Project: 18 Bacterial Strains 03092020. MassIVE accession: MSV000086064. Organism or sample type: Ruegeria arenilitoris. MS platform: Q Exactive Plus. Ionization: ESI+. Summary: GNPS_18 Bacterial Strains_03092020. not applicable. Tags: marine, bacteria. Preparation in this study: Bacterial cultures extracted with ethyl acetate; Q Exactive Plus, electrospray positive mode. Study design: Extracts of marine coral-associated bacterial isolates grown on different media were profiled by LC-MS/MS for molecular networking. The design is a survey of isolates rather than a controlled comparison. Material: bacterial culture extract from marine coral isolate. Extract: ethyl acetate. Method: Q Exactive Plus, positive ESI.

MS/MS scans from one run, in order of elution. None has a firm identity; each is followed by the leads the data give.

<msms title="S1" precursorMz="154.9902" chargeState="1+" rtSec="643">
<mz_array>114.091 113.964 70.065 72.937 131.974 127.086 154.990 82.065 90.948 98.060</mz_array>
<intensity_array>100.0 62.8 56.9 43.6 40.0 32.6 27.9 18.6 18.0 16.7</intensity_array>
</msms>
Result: Probably not a sample metabolite as such: iron adduct ion, FeC4H7N2O+. This scan alone may not settle the call.

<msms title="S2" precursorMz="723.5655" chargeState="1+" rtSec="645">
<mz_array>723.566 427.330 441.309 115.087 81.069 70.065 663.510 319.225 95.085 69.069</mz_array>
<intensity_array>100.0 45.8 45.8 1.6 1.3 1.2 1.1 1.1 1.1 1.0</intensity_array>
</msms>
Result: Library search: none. Formula candidates: C38H80N2O8P+ (96% of fragment height).

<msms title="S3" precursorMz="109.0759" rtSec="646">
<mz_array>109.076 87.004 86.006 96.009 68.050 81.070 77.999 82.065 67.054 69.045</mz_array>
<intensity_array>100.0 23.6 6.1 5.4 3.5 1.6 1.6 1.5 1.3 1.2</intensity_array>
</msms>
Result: Likely formula C6H8N2 ([M+H]+, ion C6H9N2+).

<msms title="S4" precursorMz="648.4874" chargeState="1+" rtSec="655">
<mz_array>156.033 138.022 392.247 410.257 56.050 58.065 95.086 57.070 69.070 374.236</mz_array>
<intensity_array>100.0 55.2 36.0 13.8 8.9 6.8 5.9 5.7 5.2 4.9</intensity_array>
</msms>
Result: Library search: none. Formula candidates: C35H70NO7S+ (98% of fragment height). Assuming C35H70NO7S+: fragments: 410.257 C19H40NO6S+, 392.247 C19H38NO5S+, 374.236 C19H36NO4S+, 156.033 C3H10NO4S+, 138.022 C3H8NO3S+, 95.086 C7H11+, 69.070 C5H9+, 58.065 C3H8N+, 57.070 C4H9+, 56.050 C3H6N+.

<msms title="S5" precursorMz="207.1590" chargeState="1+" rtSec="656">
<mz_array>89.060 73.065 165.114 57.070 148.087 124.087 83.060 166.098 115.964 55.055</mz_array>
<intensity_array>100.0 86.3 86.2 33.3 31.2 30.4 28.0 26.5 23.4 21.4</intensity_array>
<assignment>"C4H9O2+" "C4H9O+" "" "C4H9+" "" "" "" "" "" "C4H7+"</assignment>
</msms>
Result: Likely Triethylene glycol monobutyl ether, CCCCOCCOCCOCCO (C10H22O4, [M+H]+).
Ranked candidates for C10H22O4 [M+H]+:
- Triethylene glycol monobutyl ether, CCCCOCCOCCOCCO, p=0.71
- other, p=0.29

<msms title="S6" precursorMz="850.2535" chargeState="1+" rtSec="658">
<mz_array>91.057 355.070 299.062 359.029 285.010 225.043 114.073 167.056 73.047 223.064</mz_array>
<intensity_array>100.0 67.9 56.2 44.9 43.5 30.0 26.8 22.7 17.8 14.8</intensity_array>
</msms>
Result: Likely siloxane background ion.

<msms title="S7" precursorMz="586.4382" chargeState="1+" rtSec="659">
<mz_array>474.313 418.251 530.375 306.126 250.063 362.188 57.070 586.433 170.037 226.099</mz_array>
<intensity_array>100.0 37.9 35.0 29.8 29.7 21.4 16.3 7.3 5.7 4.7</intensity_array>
<assignment>"C28H45NO3P+" "C24H37NO3P+" "C32H53NO3P+ (loss of C4H8)" "C16H21NO3P+" "C12H13NO3P+" "C20H29NO3P+" "C4H9+" "precursor" "" ""</assignment>
</msms>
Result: Likely formula C36H60NO3P ([M+H]+, ion C36H61NO3P+).
Ranked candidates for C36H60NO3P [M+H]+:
- CCCCN(CCCC)P(=O)(Oc1ccc(C(C)(C)C)cc1C(C)(C)C)Oc1ccc(C(C)(C)C)cc1C(C)(C)C (in silico), p=0.11
- CC(C)(C)c1cc(C(C)(C)C)c(OP(N)(=O)Oc2c(C(C)(C)C)cc(C(C)(C)C)cc2C(C)(C)C)c(C(C)(C)C)c1 (in silico), p=0.03
- other, p=0.86

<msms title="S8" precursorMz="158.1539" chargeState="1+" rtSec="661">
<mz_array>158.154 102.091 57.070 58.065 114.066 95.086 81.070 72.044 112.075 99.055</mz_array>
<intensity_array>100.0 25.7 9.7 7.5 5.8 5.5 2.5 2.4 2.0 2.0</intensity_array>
<assignment>"precursor" "C5H12NO+ (loss of C4H8)" "C4H9+" "C3H8N+" "" "C7H11+ (loss of C2H9NO)" "C6H9+ (loss of C3H11NO)" "C3H6NO+ (loss of C6H14)" "" ""</assignment>
</msms>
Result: Likely formula C9H19NO ([M+H]+, ion C9H20NO+).

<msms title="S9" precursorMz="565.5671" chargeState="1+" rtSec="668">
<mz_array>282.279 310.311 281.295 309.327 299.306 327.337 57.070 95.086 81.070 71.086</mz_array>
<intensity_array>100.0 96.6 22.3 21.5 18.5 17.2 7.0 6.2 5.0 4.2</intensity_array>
<assignment>"C18H36NO+" "C20H40NO+" "C18H37N2+" "C20H41N2+" "C18H39N2O+" "C20H43N2O+" "C4H9+" "C7H11+" "C6H9+" "C5H11+"</assignment>
</msms>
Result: Likely N-[2-(hexadecanoylamino)ethyl]octadecanamide, CCCCCCCCCCCCCCCCCC(=O)NCCNC(=O)CCCCCCCCCCCCCCC or a close isomer (C36H72N2O2, [M+H]+).
Ranked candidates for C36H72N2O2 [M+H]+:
- N-[2-(hexadecanoylamino)ethyl]octadecanamide, CCCCCCCCCCCCCCCCCC(=O)NCCNC(=O)CCCCCCCCCCCCCCC, p=0.72
- other, p=0.28

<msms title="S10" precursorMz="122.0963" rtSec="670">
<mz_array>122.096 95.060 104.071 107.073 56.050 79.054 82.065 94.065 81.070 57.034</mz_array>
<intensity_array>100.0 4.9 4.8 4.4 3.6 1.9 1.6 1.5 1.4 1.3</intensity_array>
<assignment>"precursor" "" "" "C7H9N+•" "C3H6N+ (loss of C5H6)" "C6H7+ (loss of C2H5N)" "C5H8N+ (loss of C3H4)" "C6H8N+ (loss of C2H4)" "C6H9+ (loss of C2H3N)" ""</assignment>
</msms>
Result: Likely formula C8H11N ([M+H]+, ion C8H12N+).
Ranked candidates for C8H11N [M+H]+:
- 2,4,6-Trimethylpyridine, Cc1cc(C)nc(C)c1, p=0.19
- 5-Ethyl-2-methylpyridine, CCc1ccc(C)nc1, p=0.04
- other, p=0.77

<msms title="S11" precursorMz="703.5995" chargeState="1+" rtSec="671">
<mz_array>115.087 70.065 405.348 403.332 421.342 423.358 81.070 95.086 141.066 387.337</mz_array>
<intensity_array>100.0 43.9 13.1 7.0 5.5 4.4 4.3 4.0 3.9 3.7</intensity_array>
<assignment>"C5H11N2O+" "C4H8N+" "C25H45N2O2+" "C25H43N2O2+" "C25H45N2O3+" "C25H47N2O3+" "C6H9+" "C7H11+" "" ""</assignment>
</msms>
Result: Likely formula C43H78N2O5 ([M+H]+, ion C43H79N2O5+).
Ranked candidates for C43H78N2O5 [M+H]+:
- CCCCCC=CCC=CCC=CCCCCCCCCC(=O)OC(CCCCCCCC)CCCCCCC(=O)NC(CCCN)C(=O)O, p=0.19
- CCCCCCCC=CCC=CCC=CCCCCCCCCCCC(=O)OC(CCCCC)CCCCCC(=O)NC(CCCN)C(=O)O, p=0.19
- CCCCCCCC=CCC=CCC=CCCCCCCCCC(=O)OC(CCCCCC)CCCCCCC(=O)NC(CCCN)C(=O)O, p=0.07
- CCC=CCC=CCC=CCCCCCCCCCC(=O)OC(CCCCCCCCC)CCCCCCCC(=O)NC(CCCN)C(=O)O, p=0.06
- CCCCCC=CCC=CCCCC(CCCCCCCC(=O)NC(CCCN)C(=O)O)OC(=O)CCCCCCCC=CCCCCCC, p=0.05
- other, p=0.44

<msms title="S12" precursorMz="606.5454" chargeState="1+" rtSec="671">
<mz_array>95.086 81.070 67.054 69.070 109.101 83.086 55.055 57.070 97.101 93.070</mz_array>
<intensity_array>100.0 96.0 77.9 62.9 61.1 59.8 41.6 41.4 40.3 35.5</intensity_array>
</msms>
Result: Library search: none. Formula candidates: C38H72NO4+ (96% of fragment height). Assuming C38H72NO4+: fragments: 109.101 C8H13+, 97.101 C7H13+, 95.086 C7H11+, 93.070 C7H9+, 83.086 C6H11+, 81.070 C6H9+, 69.070 C5H9+, 67.054 C5H7+, 57.070 C4H9+, 55.055 C4H7+.

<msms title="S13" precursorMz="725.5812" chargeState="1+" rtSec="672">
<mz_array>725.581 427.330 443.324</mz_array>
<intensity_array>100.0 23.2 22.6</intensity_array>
<assignment>"precursor" "C25H44N2NaO2+" "C25H44N2NaO3+"</assignment>
</msms>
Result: Ion formula probably C43H78N2NaO5+. This ion alone may not settle the call.

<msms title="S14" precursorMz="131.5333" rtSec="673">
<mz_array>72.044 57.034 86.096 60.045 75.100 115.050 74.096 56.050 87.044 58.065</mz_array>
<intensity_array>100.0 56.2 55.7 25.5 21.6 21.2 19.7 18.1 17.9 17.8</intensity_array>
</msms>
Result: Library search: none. Formula: undetermined.

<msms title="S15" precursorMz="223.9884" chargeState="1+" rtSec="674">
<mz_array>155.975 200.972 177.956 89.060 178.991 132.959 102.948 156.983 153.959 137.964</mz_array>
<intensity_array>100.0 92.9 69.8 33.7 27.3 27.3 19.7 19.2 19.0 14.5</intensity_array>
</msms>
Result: Likely inorganic or metal-containing ion.

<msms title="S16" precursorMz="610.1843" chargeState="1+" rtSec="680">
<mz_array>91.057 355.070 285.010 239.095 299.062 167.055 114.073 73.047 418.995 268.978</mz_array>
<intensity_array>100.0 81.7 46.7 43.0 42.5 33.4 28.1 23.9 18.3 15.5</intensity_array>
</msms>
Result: Likely siloxane background ion.

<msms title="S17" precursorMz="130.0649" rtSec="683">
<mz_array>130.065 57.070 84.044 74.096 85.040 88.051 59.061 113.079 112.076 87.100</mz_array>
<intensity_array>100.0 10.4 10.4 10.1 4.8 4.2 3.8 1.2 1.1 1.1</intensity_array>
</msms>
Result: Ion formula probably C9H8N+. The call may need more than this one scan.

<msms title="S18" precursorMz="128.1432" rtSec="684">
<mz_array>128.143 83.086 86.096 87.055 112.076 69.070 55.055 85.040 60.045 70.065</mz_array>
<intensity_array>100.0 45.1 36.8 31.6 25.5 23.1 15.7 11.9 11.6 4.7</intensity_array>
<assignment>"precursor" "C6H11+ (loss of C2H7N)" "C5H12N+ (loss of C3H6)" "" "" "C5H9+ (loss of C3H9N)" "C4H7+ (loss of C4H11N)" "" "" "C4H8N+ (loss of C4H10)"</assignment>
</msms>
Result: Likely formula C8H17N ([M+H]+, ion C8H18N+).

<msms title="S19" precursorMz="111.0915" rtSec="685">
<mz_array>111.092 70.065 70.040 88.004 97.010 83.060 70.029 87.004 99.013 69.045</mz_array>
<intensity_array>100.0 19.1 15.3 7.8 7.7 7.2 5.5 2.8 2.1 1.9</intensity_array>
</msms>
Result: Ion formula probably C6H11N2+.

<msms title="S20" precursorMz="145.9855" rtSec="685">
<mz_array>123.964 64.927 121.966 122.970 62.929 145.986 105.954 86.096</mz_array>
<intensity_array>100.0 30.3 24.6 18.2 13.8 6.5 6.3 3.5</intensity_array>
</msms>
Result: Likely inorganic or metal-containing ion.

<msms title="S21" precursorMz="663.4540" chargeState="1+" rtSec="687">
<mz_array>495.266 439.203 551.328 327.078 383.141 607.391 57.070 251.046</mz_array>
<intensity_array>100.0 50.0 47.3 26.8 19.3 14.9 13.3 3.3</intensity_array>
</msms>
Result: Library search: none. Formula candidates: C42H64O4P+ (100% of fragment height). If right, neutral C42H63O4P, [M+H]+. Assuming C42H64O4P+: fragments: 607.391 C38H56O4P+, 551.328 C34H48O4P+, 495.266 C30H40O4P+, 439.203 C26H32O4P+, 383.141 C22H24O4P+, 327.078 C18H16O4P+, 57.070 C4H9+. Neutral losses: C4H8 to 607.391.

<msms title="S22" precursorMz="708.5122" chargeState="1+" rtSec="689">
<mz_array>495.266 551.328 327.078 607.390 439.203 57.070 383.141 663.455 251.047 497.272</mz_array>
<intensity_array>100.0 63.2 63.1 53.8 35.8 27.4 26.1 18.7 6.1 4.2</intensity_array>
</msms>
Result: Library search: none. Formula: undetermined. Neutral losses: C2H7N to 663.455. Low-mass fragments fit 57.070 C4H9+.

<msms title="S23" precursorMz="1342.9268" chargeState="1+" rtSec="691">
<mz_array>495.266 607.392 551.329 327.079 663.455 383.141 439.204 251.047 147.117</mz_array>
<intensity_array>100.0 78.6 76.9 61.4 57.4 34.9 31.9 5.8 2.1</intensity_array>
<assignment>"" "" "" "C18H16O4P+" "" "" "" "C12H12O4P+" ""</assignment>
</msms>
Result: Likely Tris(2,4-di-tert-butylphenyl)phosphate, CC(C)(C)c1ccc(OP(=O)(Oc2ccc(C(C)(C)C)cc2C(C)(C)C)Oc2ccc(C(C)(C)C)cc2C(C)(C)C)c(C(C)(C)C)c1 (C42H63O4P, [2M+NH4]+). This ion alone may not settle the call.

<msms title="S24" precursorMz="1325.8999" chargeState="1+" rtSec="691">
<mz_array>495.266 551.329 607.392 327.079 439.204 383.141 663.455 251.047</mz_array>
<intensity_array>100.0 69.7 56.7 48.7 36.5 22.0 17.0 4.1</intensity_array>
<assignment>"" "" "" "" "" "" "" "C12H12O4P+"</assignment>
</msms>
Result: Likely Tris(2,4-di-tert-butylphenyl)phosphate, CC(C)(C)c1ccc(OP(=O)(Oc2ccc(C(C)(C)C)cc2C(C)(C)C)Oc2ccc(C(C)(C)C)cc2C(C)(C)C)c(C(C)(C)C)c1 (C42H63O4P, [2M+H]+). This ion alone may not settle the call.

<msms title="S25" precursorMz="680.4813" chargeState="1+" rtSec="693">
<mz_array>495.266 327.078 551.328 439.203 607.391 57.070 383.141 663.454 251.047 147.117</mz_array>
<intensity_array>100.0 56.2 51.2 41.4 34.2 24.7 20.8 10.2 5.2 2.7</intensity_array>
<assignment>"C30H40O4P+" "C18H16O4P+" "C34H48O4P+" "C26H32O4P+" "C38H56O4P+ (loss of C4H11N)" "C4H9+" "C22H24O4P+" "C42H64O4P+ (loss of NH3)" "C12H12O4P+" ""</assignment>
</msms>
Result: Likely Tris(2,4-di-tert-butylphenyl)phosphate, CC(C)(C)c1ccc(OP(=O)(Oc2ccc(C(C)(C)C)cc2C(C)(C)C)Oc2ccc(C(C)(C)C)cc2C(C)(C)C)c(C(C)(C)C)c1 (C42H63O4P, [M+NH4]+).
Ranked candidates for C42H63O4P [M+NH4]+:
- Tris(2,4-di-tert-butylphenyl)phosphate, CC(C)(C)c1ccc(OP(=O)(Oc2ccc(C(C)(C)C)cc2C(C)(C)C)Oc2ccc(C(C)(C)C)cc2C(C)(C)C)c(C(C)(C)C)c1, p=0.83
- other, p=0.17

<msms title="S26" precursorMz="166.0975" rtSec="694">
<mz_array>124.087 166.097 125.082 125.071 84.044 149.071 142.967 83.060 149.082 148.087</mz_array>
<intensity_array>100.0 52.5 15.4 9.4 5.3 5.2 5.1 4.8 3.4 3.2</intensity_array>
<assignment>"C6H10N3+ (loss of C2H2O)" "precursor" "" "C6H9N2O+ (loss of C2H3N)" "C4H6NO+ (loss of C4H6N2)" "C8H9N2O+ (loss of NH3)" "" "C4H7N2+ (loss of C4H5NO)" "" ""</assignment>
</msms>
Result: Likely formula C8H11N3O ([M+H]+, ion C8H12N3O+).
Ranked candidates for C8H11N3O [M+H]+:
- N-(2,5-dimethylpyrimidin-4-yl)acetamide, CC(=O)Nc1nc(C)ncc1C (in silico), p=0.09
- CC(=O)Nc1cnc(C)nc1C (in silico), p=0.04
- CC(=O)Nc1nc(C)cnc1C (in silico), p=0.04
- other, p=0.83

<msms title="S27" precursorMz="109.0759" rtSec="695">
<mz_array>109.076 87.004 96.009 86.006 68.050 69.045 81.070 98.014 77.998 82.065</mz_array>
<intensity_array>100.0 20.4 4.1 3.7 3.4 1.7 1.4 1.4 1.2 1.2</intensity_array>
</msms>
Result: Likely formula C6H8N2 ([M+H]+, ion C6H9N2+).

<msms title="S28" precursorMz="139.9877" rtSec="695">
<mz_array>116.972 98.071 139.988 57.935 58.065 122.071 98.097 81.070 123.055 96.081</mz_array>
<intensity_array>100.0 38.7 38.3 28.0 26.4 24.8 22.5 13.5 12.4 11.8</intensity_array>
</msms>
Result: Likely inorganic or metal-containing ion. This scan alone may not settle the call.

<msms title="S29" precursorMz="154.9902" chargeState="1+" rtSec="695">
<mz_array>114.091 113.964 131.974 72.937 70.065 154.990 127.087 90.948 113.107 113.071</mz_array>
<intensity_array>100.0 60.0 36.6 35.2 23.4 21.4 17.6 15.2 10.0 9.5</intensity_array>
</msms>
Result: Probably not a sample metabolite as such: iron adduct ion, FeC4H7N2O+. This scan alone may not settle the call.

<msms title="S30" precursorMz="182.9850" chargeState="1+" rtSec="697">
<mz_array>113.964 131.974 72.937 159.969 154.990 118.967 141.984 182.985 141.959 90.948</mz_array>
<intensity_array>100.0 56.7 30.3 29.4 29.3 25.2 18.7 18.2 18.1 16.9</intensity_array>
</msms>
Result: Likely inorganic or metal-containing ion.
